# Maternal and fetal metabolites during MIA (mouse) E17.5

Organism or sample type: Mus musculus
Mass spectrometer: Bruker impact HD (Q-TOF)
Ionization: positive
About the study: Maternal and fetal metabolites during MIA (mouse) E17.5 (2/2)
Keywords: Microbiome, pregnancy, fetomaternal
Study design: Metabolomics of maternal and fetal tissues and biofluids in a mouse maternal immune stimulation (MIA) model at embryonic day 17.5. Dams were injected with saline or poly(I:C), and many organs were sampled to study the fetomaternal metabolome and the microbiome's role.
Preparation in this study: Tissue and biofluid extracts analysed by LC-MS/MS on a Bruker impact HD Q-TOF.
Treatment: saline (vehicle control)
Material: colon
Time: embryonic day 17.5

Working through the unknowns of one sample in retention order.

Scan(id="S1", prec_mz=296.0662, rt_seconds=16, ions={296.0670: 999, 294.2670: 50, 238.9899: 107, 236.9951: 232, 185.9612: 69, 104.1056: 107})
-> Ion formula probably C8H20KNO6P+. A better scan would help confirm this.

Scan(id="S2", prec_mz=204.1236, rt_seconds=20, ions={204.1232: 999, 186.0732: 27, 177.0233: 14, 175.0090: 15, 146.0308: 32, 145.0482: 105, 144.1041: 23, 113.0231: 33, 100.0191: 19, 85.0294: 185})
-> Composition C9H18NO4+; not identified further. A better scan would help confirm this.

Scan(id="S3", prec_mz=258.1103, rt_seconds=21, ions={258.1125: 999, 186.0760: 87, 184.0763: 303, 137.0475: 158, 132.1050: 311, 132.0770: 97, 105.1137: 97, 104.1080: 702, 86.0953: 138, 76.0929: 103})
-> Ion formula probably C8H21NO6P+. A better scan would help confirm this.

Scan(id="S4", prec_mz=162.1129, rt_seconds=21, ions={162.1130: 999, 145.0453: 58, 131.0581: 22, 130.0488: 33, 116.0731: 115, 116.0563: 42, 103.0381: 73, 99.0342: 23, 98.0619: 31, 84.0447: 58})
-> Ion formula probably C7H16NO3+. Another ion of the same compound would help confirm this.

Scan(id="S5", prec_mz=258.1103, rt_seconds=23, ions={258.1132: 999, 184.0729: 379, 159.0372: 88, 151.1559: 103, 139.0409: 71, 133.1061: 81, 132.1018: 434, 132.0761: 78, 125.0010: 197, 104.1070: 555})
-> By mass alone: 104.1070 C5H14NO+. No formula scored well. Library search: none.

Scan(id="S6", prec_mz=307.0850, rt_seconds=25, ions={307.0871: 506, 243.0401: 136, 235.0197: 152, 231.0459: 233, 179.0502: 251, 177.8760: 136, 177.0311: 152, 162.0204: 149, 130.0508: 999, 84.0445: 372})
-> By mass alone: 84.0445 C4H6NO+. No formula scored well. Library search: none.

Scan(id="S7", prec_mz=559.1528, rt_seconds=58, ions={559.1580: (133, "C20H24N8NaO10+ (precursor)"), 422.0995: (231, "C19H14N6O6+•"), 356.0817: 104, 292.0774: 121, 291.0681: 999, 291.0066: 65, 247.0779: 63, 224.0336: 98, 205.0348: 61, 159.0275: 350})
-> Ion formula probably C20H24N8NaO10+. A better scan would help confirm this.

Scan(id="S8", prec_mz=559.1501, rt_seconds=61, ions={291.0708: 999, 243.0419: 59, 224.0361: 164, 202.1209: (79, "C11H17NNaO+"), 197.0455: (69, "C9H9O5+"), 160.0338: 115, 159.0274: 659, 151.0956: (82, "C5H12N4Na+"), 146.0281: 66, 137.0458: 95})
-> Ion formula probably C20H24N8NaO10+. A better scan would help confirm this.

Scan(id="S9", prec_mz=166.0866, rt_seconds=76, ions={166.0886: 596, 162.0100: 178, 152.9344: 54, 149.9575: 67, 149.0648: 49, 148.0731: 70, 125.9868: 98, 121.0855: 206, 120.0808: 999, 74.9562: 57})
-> Mass differences fit CH2O2 to 120.0808. By mass alone: 120.0808 C8H10N+. Formula candidates: C9H12NO2+ 0.76. Top candidate: [M+H]+ of C9H11NO2. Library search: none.

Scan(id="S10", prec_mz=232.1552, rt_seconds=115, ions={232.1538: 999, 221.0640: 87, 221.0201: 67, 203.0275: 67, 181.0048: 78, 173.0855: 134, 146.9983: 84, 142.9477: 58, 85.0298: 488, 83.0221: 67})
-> Composition C11H22NO4+; not identified further. A better scan would help confirm this.

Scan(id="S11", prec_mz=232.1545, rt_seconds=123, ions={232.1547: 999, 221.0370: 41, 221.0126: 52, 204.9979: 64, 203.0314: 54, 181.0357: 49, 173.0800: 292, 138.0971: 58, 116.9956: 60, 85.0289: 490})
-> Composition C11H22NO4+; not identified further.

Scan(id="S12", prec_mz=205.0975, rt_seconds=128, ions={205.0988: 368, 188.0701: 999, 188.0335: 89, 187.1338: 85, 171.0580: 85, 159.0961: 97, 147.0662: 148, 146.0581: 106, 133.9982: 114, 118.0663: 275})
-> Composition C11H13N2O2+; not identified further. A better scan would help confirm this.

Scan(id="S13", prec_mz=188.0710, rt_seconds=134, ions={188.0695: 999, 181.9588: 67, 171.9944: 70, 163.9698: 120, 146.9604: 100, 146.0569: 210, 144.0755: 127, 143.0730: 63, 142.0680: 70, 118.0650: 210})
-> By mass alone: 118.0650 C8H8N+. No formula scored well. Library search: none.

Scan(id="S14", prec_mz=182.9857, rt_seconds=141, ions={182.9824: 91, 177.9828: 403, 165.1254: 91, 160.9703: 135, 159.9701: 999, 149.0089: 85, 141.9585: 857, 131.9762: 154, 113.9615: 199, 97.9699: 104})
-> Reads as inorganic or metal-containing ion.

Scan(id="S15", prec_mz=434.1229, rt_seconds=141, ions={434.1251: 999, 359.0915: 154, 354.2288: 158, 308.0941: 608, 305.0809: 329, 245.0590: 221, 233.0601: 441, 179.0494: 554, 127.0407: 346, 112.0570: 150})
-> Mass differences fit C2H5NO2 to 359.0915, C5H7NO3 to 305.0809. No formula scored well. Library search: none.

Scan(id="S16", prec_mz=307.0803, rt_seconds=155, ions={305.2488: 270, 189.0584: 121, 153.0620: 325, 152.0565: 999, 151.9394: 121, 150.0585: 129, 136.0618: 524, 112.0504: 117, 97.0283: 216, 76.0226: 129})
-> By mass alone: 112.0504 C4H6N3O+. No formula scored well. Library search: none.

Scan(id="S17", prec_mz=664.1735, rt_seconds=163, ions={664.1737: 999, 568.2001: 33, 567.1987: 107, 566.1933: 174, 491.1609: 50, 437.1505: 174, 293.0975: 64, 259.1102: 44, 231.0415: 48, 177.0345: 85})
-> No formula scored well. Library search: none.

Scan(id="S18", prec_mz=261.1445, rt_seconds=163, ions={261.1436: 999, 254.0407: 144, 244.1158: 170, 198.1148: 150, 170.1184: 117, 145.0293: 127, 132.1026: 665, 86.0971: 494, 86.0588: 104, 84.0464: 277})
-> Mass differences fit C5H7NO3 to 132.1026. By mass alone: 170.1184 C9H16NO2+, 132.1026 C6H14NO2+, 86.0971 C5H12N+. No formula scored well. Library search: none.

Scan(id="S19", prec_mz=178.0865, rt_seconds=166, ions={178.0862: (603, "C10H12NO2+ (precursor)"), 169.0300: 51, 161.0796: 66, 160.0765: (999, "C10H10NO+"), 150.0152: 55, 149.0758: 58, 133.0859: 37, 132.0052: 39, 119.0540: 40, 115.0538: 35})
-> C10H12NO2+; most likely C10H11NO2 as [M+H]+. No structure assigned. A better scan would help confirm this.
Possible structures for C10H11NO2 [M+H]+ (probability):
- 5-Hydroxytryptophol, OCCc1c[nH]c2ccc(O)cc12: 0.18
- not listed: 0.82

Scan(id="S20", prec_mz=279.0802, rt_seconds=167, ions={279.0805: (800, "C13H15N2O3S+ (precursor)"), 192.0495: 139, 190.0333: (640, "C10H8NOS+"), 174.0771: 128, 149.0787: 155, 148.0769: (999, "C9H10NO+"), 146.0615: (147, "C9H8NO+"), 146.0258: 114, 134.0599: (106, "C8H8NO+"), 132.0121: (874, "C4H6NO2S+")})
-> [M+H]+ of C13H14N2O3S; best candidate, uncertain: O=C(O)C1CSC(Cc2c[nH]c3ccc(O)cc23)N1.
Possible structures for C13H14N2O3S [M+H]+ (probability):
- O=C(O)C1CSC(Cc2c[nH]c3ccc(O)cc23)N1: 0.66
- not listed: 0.34

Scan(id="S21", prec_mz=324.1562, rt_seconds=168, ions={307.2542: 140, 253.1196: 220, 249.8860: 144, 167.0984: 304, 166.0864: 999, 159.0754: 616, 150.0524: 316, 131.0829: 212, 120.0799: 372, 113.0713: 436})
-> C15H22N3O5+; most likely C15H21N3O5 as [M+H]+. No structure assigned.

Scan(id="S22", prec_mz=336.1020, rt_seconds=192, ions={336.1045: (999, "C15H18N3O4S+ (precursor)"), 203.0500: (165, "C7H11N2O3S+"), 191.0294: 170, 190.0334: (658, "C10H8NOS+"), 189.0342: 641, 175.0869: (143, "C10H11N2O+"), 174.0779: 329, 148.0751: 398, 143.0301: 155, 134.0623: 160})
-> C15H18N3O4S+; most likely C15H17N3O4S as [M+H]+. No structure assigned.
Possible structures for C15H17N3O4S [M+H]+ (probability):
- O=C(O)CNC(=O)C1CSC(Cc2c[nH]c3ccc(O)cc23)N1 (in silico): 0.23
- not listed: 0.77

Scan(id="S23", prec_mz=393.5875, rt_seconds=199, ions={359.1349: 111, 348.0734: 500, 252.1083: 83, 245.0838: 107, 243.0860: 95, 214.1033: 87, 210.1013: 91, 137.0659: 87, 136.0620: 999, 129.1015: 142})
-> By mass alone: 136.0620 C5H6N5+. No formula scored well. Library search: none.

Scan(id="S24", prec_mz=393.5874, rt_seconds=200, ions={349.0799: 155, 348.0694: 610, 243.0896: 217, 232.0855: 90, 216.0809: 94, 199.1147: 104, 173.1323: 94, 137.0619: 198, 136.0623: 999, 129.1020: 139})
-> By mass alone: 136.0623 C5H6N5+. No formula scored well. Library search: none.

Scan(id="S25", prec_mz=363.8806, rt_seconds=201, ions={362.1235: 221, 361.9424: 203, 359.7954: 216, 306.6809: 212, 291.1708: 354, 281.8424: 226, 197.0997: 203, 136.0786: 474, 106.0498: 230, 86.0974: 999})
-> By mass alone: 106.0498 C3H8NO3+, 86.0974 C5H12N+. No formula scored well. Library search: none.

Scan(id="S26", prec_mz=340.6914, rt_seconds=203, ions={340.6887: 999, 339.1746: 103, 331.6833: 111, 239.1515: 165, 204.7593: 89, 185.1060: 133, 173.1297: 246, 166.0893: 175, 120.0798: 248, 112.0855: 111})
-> No formula scored well. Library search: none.

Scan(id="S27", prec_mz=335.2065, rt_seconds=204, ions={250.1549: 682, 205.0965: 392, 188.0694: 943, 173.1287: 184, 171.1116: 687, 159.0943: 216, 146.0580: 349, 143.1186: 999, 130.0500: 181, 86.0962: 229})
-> By mass alone: 143.1186 C7H15N2O+, 130.0500 C5H8NO3+, 86.0962 C5H12N+. No formula scored well. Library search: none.

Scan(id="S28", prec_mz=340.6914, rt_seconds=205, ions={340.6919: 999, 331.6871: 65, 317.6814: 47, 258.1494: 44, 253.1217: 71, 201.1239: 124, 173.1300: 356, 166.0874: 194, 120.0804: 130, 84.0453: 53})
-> By mass alone: 84.0453 C4H6NO+. No formula scored well. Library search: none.

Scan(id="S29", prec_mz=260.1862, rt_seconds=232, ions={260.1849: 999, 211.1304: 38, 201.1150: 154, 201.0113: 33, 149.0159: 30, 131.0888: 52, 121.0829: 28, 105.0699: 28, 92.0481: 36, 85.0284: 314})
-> By mass alone: 85.0284 C4H5O2+. No formula scored well. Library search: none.

Scan(id="S30", prec_mz=569.0344, rt_seconds=232, ions={566.2761: 80, 565.9518: 91, 565.5965: 87, 287.0173: 389, 286.0215: 75, 285.0217: 999, 209.0962: 71, 156.0114: 317, 129.1030: (70, "C6H13N2O+"), 86.0966: (130, "C5H12N+")})
-> Composition C20H19Cl2N8O4S2+; not identified further. A better scan would help confirm this.

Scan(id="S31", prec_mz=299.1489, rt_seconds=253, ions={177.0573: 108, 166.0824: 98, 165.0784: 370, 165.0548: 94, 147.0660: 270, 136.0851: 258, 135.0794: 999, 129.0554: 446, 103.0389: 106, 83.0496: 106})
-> Composition C15H23O6+; not identified further. A better scan would help confirm this.

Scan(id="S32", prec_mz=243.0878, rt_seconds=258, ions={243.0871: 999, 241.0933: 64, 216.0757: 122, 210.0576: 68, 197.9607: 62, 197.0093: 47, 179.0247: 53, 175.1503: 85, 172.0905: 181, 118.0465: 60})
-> Composition C12H11N4O2+; not identified further.

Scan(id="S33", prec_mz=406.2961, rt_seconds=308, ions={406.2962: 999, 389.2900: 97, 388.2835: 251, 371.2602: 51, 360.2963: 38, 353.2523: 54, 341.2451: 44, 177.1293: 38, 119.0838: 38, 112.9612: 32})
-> Ion formula probably C24H40NO4+.

Scan(id="S34", prec_mz=254.1902, rt_seconds=313, ions={254.1904: (999, "C18H24N+ (precursor)"), 251.0775: 29, 225.1497: 28, 224.1445: (267, "C16H18N+"), 210.1288: (42, "C15H16N+"), 209.1082: 24, 208.0955: 20, 196.1082: 35, 193.0901: 20, 120.0141: 21})
-> Ion formula probably C18H24N+. A better scan would help confirm this.
